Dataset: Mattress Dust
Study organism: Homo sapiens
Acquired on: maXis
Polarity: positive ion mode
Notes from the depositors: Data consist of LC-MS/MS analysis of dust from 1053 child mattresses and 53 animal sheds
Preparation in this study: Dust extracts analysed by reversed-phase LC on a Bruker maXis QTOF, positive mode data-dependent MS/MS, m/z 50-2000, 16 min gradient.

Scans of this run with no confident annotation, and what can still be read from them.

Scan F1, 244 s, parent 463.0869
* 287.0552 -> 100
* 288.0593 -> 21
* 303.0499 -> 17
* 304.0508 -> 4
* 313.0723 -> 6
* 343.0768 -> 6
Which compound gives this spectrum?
The ion is C21H19O12+. Likely class: Flavonoids. A better scan would help confirm this. (p = 0.97).
Possible structures (probability): O=C(O)C1OC(Oc2cc3c(O)cc(O)cc3[o+]c2-c2ccc(O)c(O)c2)C(O)C(O)C1O as [M]+ (0.09); O=C(O)C1OC(Oc2cc(O)c3cc(O)c(-c4ccc(O)c(O)c4)[o+]c3c2)C(O)C(O)C1O as [M]+ (0.05); Luteolin 7-glucuronide, O=C(O)C1OC(Oc2cc(O)c3c(=O)cc(-c4ccc(O)c(O)c4)oc3c2)C(O)C(O)C1O as [M+H]+ (0.03); something else (0.83)

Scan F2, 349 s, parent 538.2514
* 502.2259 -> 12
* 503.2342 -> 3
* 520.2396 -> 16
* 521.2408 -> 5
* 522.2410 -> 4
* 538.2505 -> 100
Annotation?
Ranked ion formulas (unconfirmed): C23H40NO13+, score 0.53. The first would be C23H39NO13 as [M+H]+. Neutral losses: H2O to 520.2396, 2 H2O to 502.2259.

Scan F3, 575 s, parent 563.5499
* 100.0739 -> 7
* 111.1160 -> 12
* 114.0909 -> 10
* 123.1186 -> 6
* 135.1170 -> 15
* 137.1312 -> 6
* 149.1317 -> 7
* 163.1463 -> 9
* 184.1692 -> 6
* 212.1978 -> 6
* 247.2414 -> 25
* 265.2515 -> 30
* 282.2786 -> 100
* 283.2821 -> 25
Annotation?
The ion is C36H71N2O2+. A better scan would help confirm this. (p = 0.92)

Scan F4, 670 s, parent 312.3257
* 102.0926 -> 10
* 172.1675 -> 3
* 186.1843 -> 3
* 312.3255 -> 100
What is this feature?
Ion C20H42NO+, likely [M+H]+ of C20H41NO; structure open. (p = 0.74).
Possible structures for C20H41NO [M+H]+ (probability): Icosanamide, CCCCCCCCCCCCCCCCCCCC(N)=O (0.06); N-decyldecanamide, CCCCCCCCCCNC(=O)CCCCCCCCC (0.04); N-pentadecylpentanamide, CCCCCCCCCCCCCCCNC(=O)CCCC (0.04); something else (0.86)

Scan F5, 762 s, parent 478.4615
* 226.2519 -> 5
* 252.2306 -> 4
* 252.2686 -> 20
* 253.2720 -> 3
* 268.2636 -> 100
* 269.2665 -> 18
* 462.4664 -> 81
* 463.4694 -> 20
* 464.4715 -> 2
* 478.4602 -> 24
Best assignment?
Ranked ion formulas (unconfirmed): C31H60NO2+, score 0.67.
